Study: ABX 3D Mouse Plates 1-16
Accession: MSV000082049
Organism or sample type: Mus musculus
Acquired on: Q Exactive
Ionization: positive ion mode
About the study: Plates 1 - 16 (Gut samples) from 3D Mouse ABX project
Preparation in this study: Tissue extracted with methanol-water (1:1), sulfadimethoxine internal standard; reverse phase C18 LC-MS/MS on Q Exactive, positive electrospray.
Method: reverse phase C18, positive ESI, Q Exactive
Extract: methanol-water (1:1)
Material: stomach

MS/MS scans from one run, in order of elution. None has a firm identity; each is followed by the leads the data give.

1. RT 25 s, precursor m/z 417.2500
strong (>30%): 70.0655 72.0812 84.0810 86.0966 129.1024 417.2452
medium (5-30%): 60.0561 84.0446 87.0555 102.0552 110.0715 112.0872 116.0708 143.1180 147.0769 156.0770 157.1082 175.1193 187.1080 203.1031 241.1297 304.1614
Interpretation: Small ions: 157.1082 C6H13N4O+, 156.0770 C6H10N3O2+, 147.0769 C5H11N2O3+, 143.1180 C7H15N2O+, 116.0708 C5H10NO2+, 112.0872 C5H10N3+, 110.0715 C5H8N3+, 102.0552 C4H8NO2+, 87.0555 C3H7N2O+, 86.0966 C5H12N+, 84.0810 C5H10N+, 84.0446 C4H6NO+, 72.0812 C4H10N+, 70.0655 C4H8N+. Possible markers: 110.0715 (histidine immonium), 86.0966 (leucine or isoleucine immonium), 84.0810 (lysine or pipecolate immonium). Formula candidates: C22H33N4O4+ (95% of fragment height).

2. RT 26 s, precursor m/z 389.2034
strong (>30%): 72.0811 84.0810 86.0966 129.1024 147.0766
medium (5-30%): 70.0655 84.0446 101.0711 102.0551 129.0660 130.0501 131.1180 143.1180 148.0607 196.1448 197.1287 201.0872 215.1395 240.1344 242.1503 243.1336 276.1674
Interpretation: C16H29N4O7+; most likely C16H28N4O7 as [M+H]+. No structure assigned. A better scan would help confirm this.
Annotated peaks: 243.1336 = C11H19N2O4+; 242.1503 = C11H20N3O3+; 240.1344 = C11H18N3O3+; 215.1395 = C10H19N2O3+; 201.0872 = C8H13N2O4+; 197.1287 = C10H17N2O2+; 196.1448 = C10H18N3O+; 148.0607 = C5H10NO4+; 147.0766 = C5H11N2O3+; 143.1180 = C7H15N2O+; 131.1180 = C6H15N2O+; 130.0501 = C5H8NO3+; 129.0660 = C5H9N2O2+; 102.0551 = C4H8NO2+; 101.0711 = C4H9N2O+; 86.0966 = C5H12N+; 84.0810 = C5H10N+; 84.0446 = C4H6NO+; 72.0811 = C4H10N+; 70.0655 = C4H8N+
Chance of each structure for C16H28N4O7 [M+H]+: Ile-Gln-Glu, CCC(C)C(N)C(=O)NC(CCC(N)=O)C(=O)NC(CCC(=O)O)C(=O)O: 0.05; Leu-Gln-Glu, CC(C)CC(N)C(=O)NC(CCC(N)=O)C(=O)NC(CCC(=O)O)C(=O)O: 0.04; Ile-Glu-Gln, CCC(C)C(N)C(=O)NC(CCC(=O)O)C(=O)NC(CCC(N)=O)C(=O)O: 0.03; something else: 0.88

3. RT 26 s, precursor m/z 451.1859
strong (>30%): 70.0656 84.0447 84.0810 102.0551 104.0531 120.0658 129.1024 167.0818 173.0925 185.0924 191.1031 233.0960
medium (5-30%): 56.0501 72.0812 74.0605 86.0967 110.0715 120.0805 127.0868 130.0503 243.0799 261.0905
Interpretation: Ion formula probably C17H31N4O8S+.
Annotated peaks: 261.0905 = C10H17N2O4S+; 243.0799 = C10H15N2O3S+; 191.1031 = C7H15N2O4+; 185.0924 = C8H13N2O3+; 173.0925 = C7H13N2O3+; 167.0818 = C8H11N2O2+; 130.0503 = C5H8NO3+; 127.0868 = C6H11N2O+; 120.0805 = C8H10N+; 120.0658 = C4H10NO3+; 110.0715 = C5H8N3+; 104.0531 = C4H10NS+; 102.0551 = C4H8NO2+; 86.0967 = C5H12N+; 84.0810 = C5H10N+; 84.0447 = C4H6NO+; 74.0605 = C3H8NO+; 72.0812 = C4H10N+; 70.0656 = C4H8N+; 56.0501 = C3H6N+

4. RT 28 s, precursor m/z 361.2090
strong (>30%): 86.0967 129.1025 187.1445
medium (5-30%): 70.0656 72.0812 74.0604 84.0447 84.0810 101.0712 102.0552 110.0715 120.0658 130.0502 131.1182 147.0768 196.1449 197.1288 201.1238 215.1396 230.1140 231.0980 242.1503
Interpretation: Tentatively Leu-Gln-Thr, CC(C)CC(N)C(=O)NC(CCC(N)=O)C(=O)NC(C(=O)O)C(C)O or a related isomer (C15H28N4O6, [M+H]+).
Annotated peaks: 242.1503 = C11H20N3O3+; 231.0980 = C9H15N2O5+; 230.1140 = C9H16N3O4+; 215.1396 = C10H19N2O3+; 201.1238 = C9H17N2O3+; 197.1288 = C10H17N2O2+; 196.1449 = C10H18N3O+; 187.1445 = C9H19N2O2+; 147.0768 = C5H11N2O3+; 131.1182 = C6H15N2O+; 130.0502 = C5H8NO3+; 120.0658 = C4H10NO3+; 110.0715 = C5H8N3+; 102.0552 = C4H8NO2+; 101.0712 = C4H9N2O+; 86.0967 = C5H12N+; 84.0810 = C5H10N+; 84.0447 = C4H6NO+; 74.0604 = C3H8NO+; 72.0812 = C4H10N+; 70.0656 = C4H8N+
Chance of each structure for C15H28N4O6 [M+H]+: Leu-Gln-Thr, CC(C)CC(N)C(=O)NC(CCC(N)=O)C(=O)NC(C(=O)O)C(C)O: 0.33; Leu-Thr-Gln, CC(C)CC(N)C(=O)NC(C(=O)NC(CCC(N)=O)C(=O)O)C(C)O: 0.05; Ile-Gln-Thr, CCC(C)C(N)C(=O)NC(CCC(N)=O)C(=O)NC(C(=O)O)C(C)O: 0.05; something else: 0.57

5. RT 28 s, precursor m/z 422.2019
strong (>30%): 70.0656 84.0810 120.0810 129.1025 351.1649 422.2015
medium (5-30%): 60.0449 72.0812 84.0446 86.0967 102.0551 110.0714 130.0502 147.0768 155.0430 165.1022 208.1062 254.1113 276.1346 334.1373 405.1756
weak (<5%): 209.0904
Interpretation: Ion formula probably C17H29N5NaO6+. This ion alone may not settle the call.
Annotated peaks: 422.2015 = C17H29N5NaO6+ precursor; 405.1756 = C17H26N4NaO6+ (loss of NH3); 351.1649 = C14H24N4NaO5+ (loss of C3H5NO); 334.1373 = C14H21N3NaO5+ (loss of C3H8N2O); 276.1346 = C14H18N3O3+; 254.1113 = C9H17N3NaO4+; 209.0904 = C8H14N2NaO3+; 208.1062 = C8H15N3NaO2+; 165.1022 = C9H13N2O+; 155.0430 = C4H8N2NaO3+; 147.0768 = C5H11N2O3+; 130.0502 = C5H8NO3+; 120.0810 = C8H10N+; 110.0714 = C5H8N3+; 102.0551 = C4H8NO2+; 86.0967 = C5H12N+; 84.0810 = C5H10N+; 84.0446 = C4H6NO+; 72.0812 = C4H10N+; 70.0656 = C4H8N+; 60.0449 = C2H6NO+

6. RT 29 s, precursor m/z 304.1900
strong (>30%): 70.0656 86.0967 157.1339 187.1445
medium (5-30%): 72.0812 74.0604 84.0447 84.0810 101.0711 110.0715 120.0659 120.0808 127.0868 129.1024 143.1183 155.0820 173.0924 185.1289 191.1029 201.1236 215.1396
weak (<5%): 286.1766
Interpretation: Small ions: 157.1339 C8H17N2O+, 143.1183 C7H15N2O+, 127.0868 C6H11N2O+, 120.0808 C8H10N+, 120.0659 C4H10NO3+, 110.0715 C5H8N3+, 101.0711 C4H9N2O+, 86.0967 C5H12N+, 84.0810 C5H10N+, 84.0447 C4H6NO+, 74.0604 C3H8NO+, 72.0812 C4H10N+, 70.0656 C4H8N+. Possible markers: 110.0715 (histidine immonium), 86.0967 (leucine or isoleucine immonium), 70.0656 (proline immonium).

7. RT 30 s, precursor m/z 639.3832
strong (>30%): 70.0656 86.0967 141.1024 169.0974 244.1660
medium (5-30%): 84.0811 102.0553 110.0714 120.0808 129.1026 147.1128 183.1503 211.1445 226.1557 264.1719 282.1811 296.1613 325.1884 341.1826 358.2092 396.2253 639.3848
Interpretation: Tentatively CC(C)CC(NC(=O)C1CCCN1C(=O)C(C)N)C(=O)NC(CC(N)=O)C(=O)N1CCCC1C(=O)NC(CCCCN)C(=O)O or a related isomer (C29H50N8O8, [M+H]+). Likely class: Peptidomimetics.
Annotated peaks: 639.3848 = C29H51N8O8+ precursor; 396.2253 = C18H30N5O5+; 358.2092 = C15H28N5O5+; 282.1811 = C14H24N3O3+; 264.1719 = C14H22N3O2+; 244.1660 = C11H22N3O3+; 226.1557 = C11H20N3O2+; 211.1445 = C11H19N2O2+; 183.1503 = C10H19N2O+; 169.0974 = C8H13N2O2+; 147.1128 = C6H15N2O2+; 141.1024 = C7H13N2O+; 120.0808 = C8H10N+; 110.0714 = C5H8N3+; 102.0553 = C4H8NO2+; 86.0967 = C5H12N+; 84.0811 = C5H10N+; 70.0656 = C4H8N+
Chance of each structure for C29H50N8O8 [M+H]+: CC(C)CC(NC(=O)C1CCCN1C(=O)C(C)N)C(=O)NC(CC(N)=O)C(=O)N1CCCC1C(=O)NC(CCCCN)C(=O)O: 0.19; something else: 0.81

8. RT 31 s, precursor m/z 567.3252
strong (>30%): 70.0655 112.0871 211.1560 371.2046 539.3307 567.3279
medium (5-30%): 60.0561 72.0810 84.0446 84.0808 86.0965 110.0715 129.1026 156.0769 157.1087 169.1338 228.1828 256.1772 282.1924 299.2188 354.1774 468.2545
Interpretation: Ion formula probably C25H43N8O7+. This ion alone may not settle the call.
Annotated peaks: 567.3279 = C25H43N8O7+ precursor; 539.3307 = C24H43N8O6+ (loss of CO); 371.2046 = C15H27N6O5+; 354.1774 = C15H24N5O5+; 299.2188 = C13H27N6O2+; 256.1772 = C11H22N5O2+; 228.1828 = C10H22N5O+; 211.1560 = C10H19N4O+; 169.1338 = C9H17N2O+; 157.1087 = C6H13N4O+; 156.0769 = C6H10N3O2+; 112.0871 = C5H10N3+; 110.0715 = C5H8N3+; 86.0965 = C5H12N+; 84.0808 = C5H10N+; 84.0446 = C4H6NO+; 72.0810 = C4H10N+; 70.0655 = C4H8N+

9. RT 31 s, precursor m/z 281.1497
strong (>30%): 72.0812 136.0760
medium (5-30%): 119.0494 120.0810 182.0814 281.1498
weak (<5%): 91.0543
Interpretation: Tentatively Val-Tyr, CC(C)C(N)C(=O)NC(Cc1ccc(O)cc1)C(=O)O or a related isomer (C14H20N2O4, [M+H]+). Likely class: Carboxylic acids and derivatives.
Annotated peaks: 281.1498 = C14H21N2O4+ precursor; 182.0814 = C9H12NO3+ (loss of C5H9NO); 136.0760 = C8H10NO+; 120.0810 = C8H10N+; 119.0494 = C8H7O+; 91.0543 = C7H7+; 72.0812 = C4H10N+
Chance of each structure for C14H20N2O4 [M+H]+: Val-Tyr, CC(C)C(N)C(=O)NC(Cc1ccc(O)cc1)C(=O)O: 0.22; Tyrosyl-Valine, CC(C)C(NC(=O)C(N)Cc1ccc(O)cc1)C(=O)O: 0.05; something else: 0.73

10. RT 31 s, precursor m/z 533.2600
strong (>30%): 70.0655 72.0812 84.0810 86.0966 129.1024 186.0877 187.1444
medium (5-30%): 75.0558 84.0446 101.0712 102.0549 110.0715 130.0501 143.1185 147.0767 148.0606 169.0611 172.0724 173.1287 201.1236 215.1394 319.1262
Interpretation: Likely H-Thr-Phe-OH, CC(O)C(N)C(=O)NC(Cc1ccccc1)C(=O)O or a close isomer (C13H18N2O4, [2M+H]+). This ion alone may not settle the call.
Annotated peaks: 319.1262 = C11H19N4O7+; 215.1394 = C10H19N2O3+; 201.1236 = C9H17N2O3+; 187.1444 = C9H19N2O2+; 186.0877 = C7H12N3O3+; 173.1287 = C8H17N2O2+; 172.0724 = C6H10N3O3+; 169.0611 = C7H9N2O3+; 148.0606 = C5H10NO4+; 147.0767 = C5H11N2O3+; 143.1185 = C7H15N2O+; 130.0501 = C5H8NO3+; 110.0715 = C5H8N3+; 102.0549 = C4H8NO2+; 101.0712 = C4H9N2O+; 86.0966 = C5H12N+; 84.0810 = C5H10N+; 84.0446 = C4H6NO+; 75.0558 = C2H7N2O+; 72.0812 = C4H10N+; 70.0655 = C4H8N+

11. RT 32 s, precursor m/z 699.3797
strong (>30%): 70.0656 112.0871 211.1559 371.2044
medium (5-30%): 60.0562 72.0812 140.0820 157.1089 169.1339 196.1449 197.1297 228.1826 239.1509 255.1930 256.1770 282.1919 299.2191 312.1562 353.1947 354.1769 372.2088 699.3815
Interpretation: Small ions: 169.1339 C9H17N2O+, 157.1089 C6H13N4O+, 140.0820 C6H10N3O+, 112.0871 C5H10N3+, 72.0812 C4H10N+, 70.0656 C4H8N+. Possible markers: 70.0656 (proline immonium).

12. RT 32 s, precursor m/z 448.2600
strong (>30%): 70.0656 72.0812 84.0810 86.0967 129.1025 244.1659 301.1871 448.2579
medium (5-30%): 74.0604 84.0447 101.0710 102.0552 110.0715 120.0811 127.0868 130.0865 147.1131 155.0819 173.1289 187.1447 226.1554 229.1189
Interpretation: Formula candidates: C27H34N3O3+ (92% of fragment height). The first would be C27H33N3O3 as [M+H]+. Under C27H34N3O3+: main product ions: 244.1659 C11H22N3O3+, 226.1554 C11H20N3O2+, 187.1447 C9H19N2O2+, 173.1289 C8H17N2O2+, 155.0819 C7H11N2O2+, 147.1131 C6H15N2O2+, 130.0865 C6H12NO2+, 127.0868 C6H11N2O+, 120.0811 C8H10N+, 110.0715 C5H8N3+, 102.0552 C4H8NO2+, 101.0710 C4H9N2O+, 86.0967 C5H12N+, 84.0810 C5H10N+, 84.0447 C4H6NO+, 74.0604 C3H8NO+, 72.0812 C4H10N+, 70.0656 C4H8N+.

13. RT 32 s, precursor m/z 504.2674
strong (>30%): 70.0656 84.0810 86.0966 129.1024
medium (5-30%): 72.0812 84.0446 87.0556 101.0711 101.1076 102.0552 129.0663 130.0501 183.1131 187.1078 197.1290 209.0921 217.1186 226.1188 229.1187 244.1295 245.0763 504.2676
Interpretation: Ion formula probably C21H38N5O9+. A better scan would help confirm this.
Annotated peaks: 504.2676 = C21H38N5O9+ precursor; 245.0763 = C9H13N2O6+; 244.1295 = C10H18N3O4+; 229.1187 = C10H17N2O4+; 226.1188 = C10H16N3O3+; 217.1186 = C9H17N2O4+; 209.0921 = C10H13N2O3+; 197.1290 = C10H17N2O2+; 187.1078 = C8H15N2O3+; 183.1131 = C9H15N2O2+; 130.0501 = C5H8NO3+; 129.0663 = C5H9N2O2+; 102.0552 = C4H8NO2+; 101.1076 = C5H13N2+; 101.0711 = C4H9N2O+; 87.0556 = C3H7N2O+; 86.0966 = C5H12N+; 84.0810 = C5H10N+; 84.0446 = C4H6NO+; 72.0812 = C4H10N+; 70.0656 = C4H8N+

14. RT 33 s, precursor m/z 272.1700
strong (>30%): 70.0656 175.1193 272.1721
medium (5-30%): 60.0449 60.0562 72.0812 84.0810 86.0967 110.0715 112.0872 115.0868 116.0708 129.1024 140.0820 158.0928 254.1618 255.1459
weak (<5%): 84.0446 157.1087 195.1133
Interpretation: Small ions: 140.0820 C6H10N3O+, 116.0708 C5H10NO2+, 115.0868 C5H11N2O+, 112.0872 C5H10N3+, 110.0715 C5H8N3+, 86.0967 C5H12N+, 84.0810 C5H10N+, 72.0812 C4H10N+, 70.0656 C4H8N+, 60.0449 C2H6NO+. Possible markers: 86.0967 (leucine or isoleucine immonium), 70.0656 (proline immonium).

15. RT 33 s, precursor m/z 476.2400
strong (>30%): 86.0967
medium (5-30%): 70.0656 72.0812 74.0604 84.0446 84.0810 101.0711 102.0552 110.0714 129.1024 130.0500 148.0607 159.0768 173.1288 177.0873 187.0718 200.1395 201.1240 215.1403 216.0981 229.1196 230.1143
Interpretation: Small ions: 173.1288 C8H17N2O2+, 159.0768 C6H11N2O3+, 148.0607 C5H10NO4+, 130.0500 C5H8NO3+, 110.0714 C5H8N3+, 102.0552 C4H8NO2+, 101.0711 C4H9N2O+, 86.0967 C5H12N+, 84.0810 C5H10N+, 84.0446 C4H6NO+, 74.0604 C3H8NO+, 72.0812 C4H10N+, 70.0656 C4H8N+. Possible markers: 86.0967 (leucine or isoleucine immonium), 70.0656 (proline immonium). Formula candidates: C24H34N3O7+ (92% of fragment height).

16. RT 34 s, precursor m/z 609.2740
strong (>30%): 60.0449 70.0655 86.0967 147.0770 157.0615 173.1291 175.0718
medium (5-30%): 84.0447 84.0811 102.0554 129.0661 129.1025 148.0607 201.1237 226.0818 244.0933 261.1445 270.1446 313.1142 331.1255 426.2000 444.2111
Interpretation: C23H41N6O13+; most likely C23H40N6O13 as [M+H]+. No structure assigned.
Annotated peaks: 426.2000 = C18H28N5O7+; 331.1255 = C12H19N4O7+; 270.1446 = C12H20N3O4+; 261.1445 = C11H21N2O5+; 244.0933 = C9H14N3O5+; 226.0818 = C9H12N3O4+; 201.1237 = C9H17N2O3+; 175.0718 = C6H11N2O4+; 173.1291 = C8H17N2O2+; 157.0615 = C6H9N2O3+; 148.0607 = C5H10NO4+; 147.0770 = C5H11N2O3+; 129.0661 = C5H9N2O2+; 102.0554 = C4H8NO2+; 86.0967 = C5H12N+; 84.0811 = C5H10N+; 84.0447 = C4H6NO+; 70.0655 = C4H8N+; 60.0449 = C2H6NO+
Chance of each structure for C23H40N6O13 [M+H]+: CC(C)CC(NC(=O)C(CO)NC(=O)C(CO)NC(=O)C(CO)NC(=O)C(N)CO)C(=O)NC(CCC(=O)O)C(=O)O (in silico): 0.16; something else: 0.84

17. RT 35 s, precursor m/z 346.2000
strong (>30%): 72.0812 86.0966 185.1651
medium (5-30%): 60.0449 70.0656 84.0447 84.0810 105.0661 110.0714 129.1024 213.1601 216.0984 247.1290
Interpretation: Small ions: 110.0714 C5H8N3+, 105.0661 C3H9N2O2+, 86.0966 C5H12N+, 84.0810 C5H10N+, 84.0447 C4H6NO+, 72.0812 C4H10N+, 70.0656 C4H8N+, 60.0449 C2H6NO+. Possible markers: 86.0966 (leucine or isoleucine immonium).

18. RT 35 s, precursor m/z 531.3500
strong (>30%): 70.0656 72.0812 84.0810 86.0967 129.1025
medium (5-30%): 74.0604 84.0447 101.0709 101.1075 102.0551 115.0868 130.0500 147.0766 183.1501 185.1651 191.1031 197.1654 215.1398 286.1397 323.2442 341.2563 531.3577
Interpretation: C24H47N6O7+; most likely C24H46N6O7 as [M+H]+. No structure assigned. Likely class: Carboxylic acids and derivatives.
Annotated peaks: 286.1397 = C12H20N3O5+; 215.1398 = C10H19N2O3+; 197.1654 = C11H21N2O+; 191.1031 = C7H15N2O4+; 185.1651 = C10H21N2O+; 183.1501 = C10H19N2O+; 147.0766 = C5H11N2O3+; 130.0500 = C5H8NO3+; 115.0868 = C5H11N2O+; 102.0551 = C4H8NO2+; 101.1075 = C5H13N2+; 101.0709 = C4H9N2O+; 86.0967 = C5H12N+; 84.0810 = C5H10N+; 84.0447 = C4H6NO+; 74.0604 = C3H8NO+; 72.0812 = C4H10N+; 70.0656 = C4H8N+

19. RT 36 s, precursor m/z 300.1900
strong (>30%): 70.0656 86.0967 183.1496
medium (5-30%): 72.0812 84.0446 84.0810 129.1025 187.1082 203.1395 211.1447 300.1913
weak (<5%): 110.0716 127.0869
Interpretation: Small ions: 86.0967 C5H12N+, 84.0810 C5H10N+, 84.0446 C4H6NO+, 72.0812 C4H10N+, 70.0656 C4H8N+. Possible markers: 86.0967 (leucine or isoleucine immonium), 84.0810 (lysine or pipecolate immonium), 70.0656 (proline immonium).

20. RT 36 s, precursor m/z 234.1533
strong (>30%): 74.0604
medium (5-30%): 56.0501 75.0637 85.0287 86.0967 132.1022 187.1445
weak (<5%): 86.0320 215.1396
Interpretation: C10H21N2O4+; most likely C10H20N2O4 as [M+H]+. No structure assigned. Likely class: Carboxylic acids and derivatives. What was isolated is the M+1 isotope of that ion.

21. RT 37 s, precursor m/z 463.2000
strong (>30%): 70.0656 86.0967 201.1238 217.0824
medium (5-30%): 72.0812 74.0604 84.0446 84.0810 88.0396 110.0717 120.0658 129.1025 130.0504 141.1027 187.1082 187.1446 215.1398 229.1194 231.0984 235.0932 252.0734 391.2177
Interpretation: Small ions: 141.1027 C7H13N2O+, 130.0504 C5H8NO3+, 120.0658 C4H10NO3+, 110.0717 C5H8N3+, 88.0396 C3H6NO2+, 86.0967 C5H12N+, 84.0810 C5H10N+, 84.0446 C4H6NO+, 74.0604 C3H8NO+, 72.0812 C4H10N+, 70.0656 C4H8N+. Possible markers: 86.0967 (leucine or isoleucine immonium), 84.0810 (lysine or pipecolate immonium), 84.0446 (glutamate or glutamine fragment).

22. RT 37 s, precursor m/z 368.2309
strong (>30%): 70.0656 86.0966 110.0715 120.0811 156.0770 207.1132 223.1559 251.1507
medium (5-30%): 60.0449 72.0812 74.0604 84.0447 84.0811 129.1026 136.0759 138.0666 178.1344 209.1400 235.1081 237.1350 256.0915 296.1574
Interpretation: Tentatively CC(C)CC(N)C(=O)NC(Cc1cnc[nH]1)C(=O)NC(C(=O)O)C(C)C or a related isomer (C17H29N5O4, [M+H]+).
Annotated peaks: 251.1507 = C12H19N4O2+; 237.1350 = C11H17N4O2+; 235.1081 = C12H15N2O3+; 223.1559 = C11H19N4O+; 209.1400 = C10H17N4O+; 207.1132 = C11H15N2O2+; 178.1344 = C10H16N3+; 156.0770 = C6H10N3O2+; 138.0666 = C6H8N3O+; 136.0759 = C8H10NO+; 120.0811 = C8H10N+; 110.0715 = C5H8N3+; 86.0966 = C5H12N+; 84.0811 = C5H10N+; 84.0447 = C4H6NO+; 74.0604 = C3H8NO+; 72.0812 = C4H10N+; 70.0656 = C4H8N+; 60.0449 = C2H6NO+
